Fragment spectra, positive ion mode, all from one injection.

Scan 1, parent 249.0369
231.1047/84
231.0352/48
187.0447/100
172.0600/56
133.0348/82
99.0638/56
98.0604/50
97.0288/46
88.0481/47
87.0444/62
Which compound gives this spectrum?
Fragments with one fitting formula: 98.0604 C5H8NO+, 97.0288 C5H5O2+, 87.0444 C4H7O2+. CE 27.5.

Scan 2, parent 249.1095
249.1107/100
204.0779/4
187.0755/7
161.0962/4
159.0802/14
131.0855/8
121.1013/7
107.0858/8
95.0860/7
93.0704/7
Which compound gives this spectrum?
Tentative composition C12H18NaO4+. The call may need more than this one scan. (p = 0.67). CE 27.5.
Peak formulas, by exact mass: 93.0704: C7H9+; 95.0860: C7H11+; 107.0858: C8H11+; 121.1013: C9H13+; 131.0855: C10H11+; 159.0802: C11H11O+ (loss of CH7NaO3); 161.0962: C11H13O+ (loss of CH5NaO3); 249.1107: C12H18NaO4+ (precursor)

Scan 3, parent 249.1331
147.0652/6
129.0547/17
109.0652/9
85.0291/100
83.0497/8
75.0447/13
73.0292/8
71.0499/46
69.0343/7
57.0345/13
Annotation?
Ion C11H21O6+, likely [M+H]+ of C11H20O6; structure open. (p = 0.84). CE 27.5.
Peak formulas, by exact mass: 57.0345: C3H5O+; 69.0343: C4H5O+; 71.0499: C4H7O+; 73.0292: C3H5O2+; 75.0447: C3H7O2+; 83.0497: C5H7O+; 85.0291: C4H5O2+; 109.0652: C7H9O+; 129.0547: C6H9O3+; 147.0652: C6H11O4+

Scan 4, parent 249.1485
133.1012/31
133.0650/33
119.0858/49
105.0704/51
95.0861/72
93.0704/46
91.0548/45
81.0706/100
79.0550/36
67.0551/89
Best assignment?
Fragments with one fitting formula: 133.1012 C10H13+, 119.0858 C9H11+, 105.0704 C8H9+, 95.0861 C7H11+, 93.0704 C7H9+, 91.0548 C7H7+, 81.0706 C6H9+. Possible markers: 91.0548 (benzyl or tropylium). CE 27.5.

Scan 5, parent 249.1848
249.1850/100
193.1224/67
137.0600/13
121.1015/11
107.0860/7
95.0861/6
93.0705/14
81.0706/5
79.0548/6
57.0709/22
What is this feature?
[M+H]+ of C16H24O2; best candidate, uncertain: 3',5'-Bis(tert-butyl)-4'-hydroxyacetophenone, CC(=O)c1cc(C(C)(C)C)c(O)c(C(C)(C)C)c1. (p = 0.64). CE 27.5.
Peak formulas, by exact mass: 57.0709: C4H9+; 79.0548: C6H7+; 81.0706: C6H9+; 93.0705: C7H9+; 95.0861: C7H11+; 107.0860: C8H11+; 121.1015: C9H13+; 137.0600: C8H9O2+; 193.1224: C12H17O2+ (loss of C4H8); 249.1850: C16H25O2+ (precursor)
Ranked candidates for C16H24O2 [M+H]+: 0.64 3',5'-Bis(tert-butyl)-4'-hydroxyacetophenone, CC(=O)c1cc(C(C)(C)C)c(O)c(C(C)(C)C)c1; 0.36 none of these

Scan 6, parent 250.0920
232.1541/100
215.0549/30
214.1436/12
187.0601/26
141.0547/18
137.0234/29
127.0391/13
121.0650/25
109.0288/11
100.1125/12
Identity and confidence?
Ion C9H16NO7+, likely [M+NH4]+ of C9H12O7; structure open. (p = 0.96). CE 27.5.
Peak formulas, by exact mass: 109.0288: C6H5O2+; 121.0650: C8H9O+; 127.0391: C6H7O3+; 137.0234: C7H5O3+; 141.0547: C7H9O3+; 187.0601: C8H11O5+ (loss of CH5NO2); 215.0549: C9H11O6+ (loss of H2O + NH3)

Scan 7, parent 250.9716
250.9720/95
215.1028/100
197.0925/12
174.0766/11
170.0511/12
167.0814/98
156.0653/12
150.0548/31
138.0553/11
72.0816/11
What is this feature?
Unassigned. CE 27.5.

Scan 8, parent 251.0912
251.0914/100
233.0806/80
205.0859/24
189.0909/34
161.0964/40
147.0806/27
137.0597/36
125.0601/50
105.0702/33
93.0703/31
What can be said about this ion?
Likely Citrinin, CC1=C2C(=COC(C)C2C)C(=O)C(C(=O)O)=C1O (C13H14O5, [M+H]+). (p = 0.77). CE 27.5.
Peak formulas, by exact mass: 93.0703: C7H9+; 105.0702: C8H9+; 125.0601: C7H9O2+; 137.0597: C8H9O2+; 147.0806: C10H11O+; 161.0964: C11H13O+ (loss of C2H2O4); 189.0909: C12H13O2+ (loss of CH2O3); 205.0859: C12H13O3+ (loss of CH2O2); 233.0806: C13H13O4+ (loss of H2O); 251.0914: C13H15O5+ (precursor)
Ranked candidates for C13H14O5 [M+H]+: 0.77 Citrinin, CC1=C2C(=COC(C)C2C)C(=O)C(C(=O)O)=C1O; 0.05 Oxaspirodion, CC=CC1C=CC(=O)C(O)C12C(=O)OC(C)C2=O; 0.18 none of these

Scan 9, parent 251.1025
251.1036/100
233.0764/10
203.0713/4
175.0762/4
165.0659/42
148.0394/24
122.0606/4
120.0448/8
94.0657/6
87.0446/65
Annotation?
Tentative formulas, best first: C12H15N2O4+ (score 0.73, explains 88%). The first would be C12H14N2O4 as [M+H]+. Under C12H15N2O4+: fragment formulas: 175.0762 C11H11O2+, 165.0659 C8H9N2O2+, 148.0394 C8H6NO2+, 122.0606 C7H8NO+, 120.0448 C7H6NO+, 94.0657 C6H8N+, 87.0446 C4H7O2+. CE 27.5.

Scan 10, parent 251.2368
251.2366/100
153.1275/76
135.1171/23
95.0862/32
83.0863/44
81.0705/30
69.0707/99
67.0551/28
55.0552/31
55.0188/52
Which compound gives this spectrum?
Ion C17H31O+, likely [M+H]+ of C17H30O; structure open. Likely class: Organooxygen compounds. (p = 0.77). CE 27.5.
Peak formulas, by exact mass: 55.0188: C3H3O+; 55.0552: C4H7+; 67.0551: C5H7+; 69.0707: C5H9+; 81.0705: C6H9+; 83.0863: C6H11+; 95.0862: C7H11+; 135.1171: C10H15+; 153.1275: C10H17O+ (loss of C7H14); 251.2366: C17H31O+ (precursor)
Ranked candidates for C17H30O [M+H]+: 0.11 CCCCCCCCC(=O)C=CC1CCCCC1 (in silico); 0.89 none of these

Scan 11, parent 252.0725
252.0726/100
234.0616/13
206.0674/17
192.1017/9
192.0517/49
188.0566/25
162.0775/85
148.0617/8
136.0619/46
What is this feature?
Likely 2-(9H-purin-6-ylamino)butanedioic acid, O=C(O)CC(Nc1ncnc2[nH]cnc12)C(=O)O (C9H9N5O4, [M+H]+). Likely class: Carboxylic acids and derivatives. (p = 0.71). CE 27.5.
Peak formulas, by exact mass: 136.0619: C5H6N5+ protonated adenine; 148.0617: C6H6N5+; 162.0775: C7H8N5+ (loss of C2H2O4); 188.0566: C8H6N5O+ (loss of CH2O2 + H2O); 192.0517: C7H6N5O2+ from *C(Nc1ncnc2[nH]cnc12)C(=O)O; 206.0674: C8H8N5O2+ (loss of CH2O2); 234.0616: C9H8N5O3+ (loss of H2O); 252.0726: C9H10N5O4+ (precursor)
Ranked candidates for C9H9N5O4 [M+H]+: 0.71 2-(9H-purin-6-ylamino)butanedioic acid, O=C(O)CC(Nc1ncnc2[nH]cnc12)C(=O)O; 0.29 none of these

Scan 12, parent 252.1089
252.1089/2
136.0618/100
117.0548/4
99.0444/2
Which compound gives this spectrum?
[M+H]+ of C10H13N5O3; best candidate, uncertain: Deoxyadenosine, Nc1ncnc2c1ncn2C1CC(O)C(CO)O1. (p = 0.56). CE 27.5.
Peak formulas, by exact mass: 117.0548: C5H9O3+; 136.0618: C5H6N5+; 252.1089: C10H14N5O3+ (precursor)
Ranked candidates for C10H13N5O3 [M+H]+: 0.56 Deoxyadenosine, Nc1ncnc2c1ncn2C1CC(O)C(CO)O1; 0.05 5'-deoxyadenosine, CC1OC(n2cnc3c(N)ncnc32)C(O)C1O; 0.39 none of these

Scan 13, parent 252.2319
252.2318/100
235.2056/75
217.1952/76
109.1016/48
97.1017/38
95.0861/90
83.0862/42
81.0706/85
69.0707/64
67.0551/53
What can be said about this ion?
A weak lead: FA 16:2 amide, C16H29NO, [M+H]+. (p = 0.54). CE 27.5.
Peak formulas, by exact mass: 67.0551: C5H7+; 69.0707: C5H9+; 81.0706: C6H9+; 83.0862: C6H11+; 95.0861: C7H11+; 97.1017: C7H13+; 109.1016: C8H13+; 217.1952: C16H25+ (loss of H2O + NH3); 235.2056: C16H27O+ (loss of NH3); 252.2318: C16H30NO+ (precursor)

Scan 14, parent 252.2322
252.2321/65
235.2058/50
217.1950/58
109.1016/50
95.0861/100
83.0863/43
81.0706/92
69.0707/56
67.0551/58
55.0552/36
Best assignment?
A weak lead: FA 16:2 amide, C16H29NO, [M+H]+. (p = 0.54). CE 27.5.
Peak formulas, by exact mass: 55.0552: C4H7+; 67.0551: C5H7+; 69.0707: C5H9+; 81.0706: C6H9+; 83.0863: C6H11+; 95.0861: C7H11+; 109.1016: C8H13+; 217.1950: C16H25+ (loss of H2O + NH3); 235.2058: C16H27O+ (loss of NH3); 252.2321: C16H30NO+ (precursor)

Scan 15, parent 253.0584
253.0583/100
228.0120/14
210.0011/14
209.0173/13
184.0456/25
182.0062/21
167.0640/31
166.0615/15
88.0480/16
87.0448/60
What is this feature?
Unassigned. CE 27.5.

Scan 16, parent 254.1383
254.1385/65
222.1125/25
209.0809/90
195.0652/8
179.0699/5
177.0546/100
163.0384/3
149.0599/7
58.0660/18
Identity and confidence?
Precursor loses CH4O to 222.1125, C2H7N to 209.0809. Tentative formulas, best first: C13H20NO4+ (score 0.82, explains 81%). Under C13H20NO4+: fragment formulas: 222.1125 C12H16NO3+, 209.0809 C11H13O4+, 195.0652 C10H11O4+, 179.0699 C10H11O3+, 177.0546 C10H9O3+, 149.0599 C9H9O2+, 58.0660 C3H8N+. CE 27.5.

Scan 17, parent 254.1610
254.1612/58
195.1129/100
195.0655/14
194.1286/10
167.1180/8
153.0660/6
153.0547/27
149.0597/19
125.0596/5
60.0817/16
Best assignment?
Tentative formulas, best first: C11H20N5O2+ (score 0.67, explains 65%). Under C11H20N5O2+: main product ions: 195.1129 C10H15N2O2+, 194.1286 C10H16N3O+, 167.1180 C9H15N2O+, 153.0660 C7H9N2O2+, 125.0596 C7H9O2+, 60.0817 C3H10N+. CE 27.5.

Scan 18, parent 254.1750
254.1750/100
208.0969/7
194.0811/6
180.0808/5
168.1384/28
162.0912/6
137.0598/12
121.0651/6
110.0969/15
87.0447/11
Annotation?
Tentative composition C14H24NO3+. (p = 0.84). CE 27.5.
Peak formulas, by exact mass: 87.0447: C4H7O2+; 110.0969: C7H12N+; 121.0651: C8H9O+; 137.0598: C8H9O2+; 168.1384: C10H18NO+ (loss of C4H6O2); 254.1750: C14H24NO3+ (precursor)

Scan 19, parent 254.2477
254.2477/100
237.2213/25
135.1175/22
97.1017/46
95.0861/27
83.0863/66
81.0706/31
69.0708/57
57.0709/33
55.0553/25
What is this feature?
Ion C16H32NO+, likely [M+H]+ of C16H31NO; structure open. (p = 0.75). CE 27.5.
Peak formulas, by exact mass: 55.0553: C4H7+; 57.0709: C4H9+; 69.0708: C5H9+; 81.0706: C6H9+; 83.0863: C6H11+; 95.0861: C7H11+; 97.1017: C7H13+; 135.1175: C10H15+; 237.2213: C16H29O+ (loss of NH3); 254.2477: C16H32NO+ (precursor)

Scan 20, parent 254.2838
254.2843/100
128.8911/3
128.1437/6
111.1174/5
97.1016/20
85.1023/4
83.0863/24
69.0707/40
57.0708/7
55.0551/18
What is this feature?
Fragments with one fitting formula: 128.1437 C8H18N+, 111.1174 C8H15+, 97.1016 C7H13+. CE 27.5.

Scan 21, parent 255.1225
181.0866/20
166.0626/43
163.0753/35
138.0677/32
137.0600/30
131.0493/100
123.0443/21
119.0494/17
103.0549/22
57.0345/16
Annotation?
Ion C13H19O5+, likely [M+H]+ of C13H18O5; structure open. (p = 0.89). CE 27.5.
Peak formulas, by exact mass: 57.0345: C3H5O+; 103.0549: C8H7+; 119.0494: C8H7O+; 123.0443: C7H7O2+; 131.0493: C9H7O+; 137.0600: C8H9O2+; 138.0677: C8H10O2+•; 163.0753: C10H11O2+ (loss of C3H8O3); 166.0626: C9H10O3+•; 181.0866: C10H13O3+ (loss of C3H6O2)

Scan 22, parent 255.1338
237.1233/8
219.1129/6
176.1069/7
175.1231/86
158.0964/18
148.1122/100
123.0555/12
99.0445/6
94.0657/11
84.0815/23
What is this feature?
[M+H]+ of C12H18N2O4; best candidate, uncertain: pyrraline, NC(CCCCn1c(C=O)ccc1CO)C(=O)O. Likely class: Carboxylic acids and derivatives. (p = 0.70). CE 27.5.
Peak formulas, by exact mass: 84.0815: C5H10N+; 94.0657: C6H8N+; 99.0445: C5H7O2+; 123.0555: C6H7N2O+; 148.1122: C10H14N+; 158.0964: C11H12N+ (loss of CH7NO4); 175.1231: C11H15N2+ (loss of CH4O4); 176.1069: C11H14NO+ (loss of CH5NO3); 219.1129: C12H15N2O2+ (loss of 2 H2O); 237.1233: C12H17N2O3+ (loss of H2O)
Ranked candidates for C12H18N2O4 [M+H]+: 0.70 pyrraline, NC(CCCCn1c(C=O)ccc1CO)C(=O)O; 0.04 NC(CCCCc1cc(CO)[nH]c1C=O)C(=O)O; 0.26 none of these

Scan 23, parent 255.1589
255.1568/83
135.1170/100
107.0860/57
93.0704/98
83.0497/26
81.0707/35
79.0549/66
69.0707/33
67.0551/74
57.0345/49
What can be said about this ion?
Fragments with one fitting formula: 135.1170 C10H15+, 107.0860 C8H11+, 93.0704 C7H9+, 83.0497 C5H7O+, 79.0549 C6H7+. CE 27.5.

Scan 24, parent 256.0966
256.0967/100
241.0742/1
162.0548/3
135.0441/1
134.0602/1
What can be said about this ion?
Ion C15H14NO3+, likely [M+H]+ of C15H13NO3; structure open. (p = 0.85). CE 27.5.
Peak formulas, by exact mass: 134.0602: C8H8NO+; 135.0441: C8H7O2+; 162.0548: C9H8NO2+ (loss of C6H6O); 241.0742: C14H11NO3+•; 256.0967: C15H14NO3+ (precursor)

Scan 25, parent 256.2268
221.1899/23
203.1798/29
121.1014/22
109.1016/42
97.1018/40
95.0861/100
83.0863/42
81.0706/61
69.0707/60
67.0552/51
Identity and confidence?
Ion C15H30NO2+, likely [M+NH4]+ of C15H26O2; structure open. (p = 0.89). CE 27.5.
Peak formulas, by exact mass: 67.0552: C5H7+; 69.0707: C5H9+; 81.0706: C6H9+; 83.0863: C6H11+; 95.0861: C7H11+; 97.1018: C7H13+; 109.1016: C8H13+; 121.1014: C9H13+; 203.1798: C15H23+ (loss of 2 H2O + NH3); 221.1899: C15H25O+ (loss of H2O + NH3)

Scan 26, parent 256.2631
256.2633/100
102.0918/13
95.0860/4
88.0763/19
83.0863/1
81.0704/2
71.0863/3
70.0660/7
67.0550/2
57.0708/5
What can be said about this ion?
[M+H]+ of C16H33NO; a weak lead is 4-Dodecylmorpholine, CCCCCCCCCCCCN1CCOCC1 or something close to it. Likely class: Organonitrogen compounds. (p = 0.57). CE 27.5.
Peak formulas, by exact mass: 57.0708: C4H9+; 67.0550: C5H7+; 70.0660: C4H8N+; 71.0863: C5H11+; 81.0704: C6H9+; 83.0863: C6H11+; 88.0763: C4H10NO+; 95.0860: C7H11+; 102.0918: C5H12NO+; 256.2633: C16H34NO+ (precursor)
Ranked candidates: 0.57 4-Dodecylmorpholine, CCCCCCCCCCCCN1CCOCC1 as [M+H]+; 0.13 Lauryldiethanolamine, CCCCCCCCCCCCN(CCO)CCO as [M+H-H2O]+; 0.30 none of these

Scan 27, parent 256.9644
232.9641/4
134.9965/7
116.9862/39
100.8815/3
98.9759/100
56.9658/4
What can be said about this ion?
Reads as inorganic or metal-containing ion. (p = 0.80). CE 27.5.

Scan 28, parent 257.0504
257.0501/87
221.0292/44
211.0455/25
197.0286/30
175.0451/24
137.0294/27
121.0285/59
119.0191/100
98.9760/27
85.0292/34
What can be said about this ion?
Precursor loses 2 H2O to 221.0292, CH2O2 to 211.0455, C2H4O2 to 197.0286. CE 27.5.

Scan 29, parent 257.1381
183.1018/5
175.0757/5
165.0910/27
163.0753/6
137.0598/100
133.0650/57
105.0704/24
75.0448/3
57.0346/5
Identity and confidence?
[M+H]+ of C13H20O5; best candidate, uncertain: 2-[4-(3-Hydroxypropyl)-2-methoxyphenoxy]-1,3-propanediol, COc1cc(CCCO)ccc1OC(CO)CO. Likely class: Phenol ethers. (p = 0.65). CE 27.5.
Peak formulas, by exact mass: 105.0704: C8H9+; 133.0650: C9H9O+; 137.0598: C8H9O2+; 163.0753: C10H11O2+ (loss of C3H10O3); 165.0910: C10H13O2+ (loss of C3H8O3); 175.0757: C11H11O2+ (loss of C2H10O3); 183.1018: C10H15O3+ (loss of C3H6O2)
Ranked candidates for C13H20O5 [M+H]+: 0.65 2-[4-(3-Hydroxypropyl)-2-methoxyphenoxy]-1,3-propanediol, COc1cc(CCCO)ccc1OC(CO)CO; 0.35 none of these

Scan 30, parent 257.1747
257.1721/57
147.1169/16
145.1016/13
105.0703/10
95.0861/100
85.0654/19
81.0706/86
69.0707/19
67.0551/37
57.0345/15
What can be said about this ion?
Fragments with one fitting formula: 95.0861 C7H11+, 85.0654 C5H9O+. CE 27.5.

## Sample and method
Study organism: Coptis chinensis
Mass spectrometer: Q Exactive
Study: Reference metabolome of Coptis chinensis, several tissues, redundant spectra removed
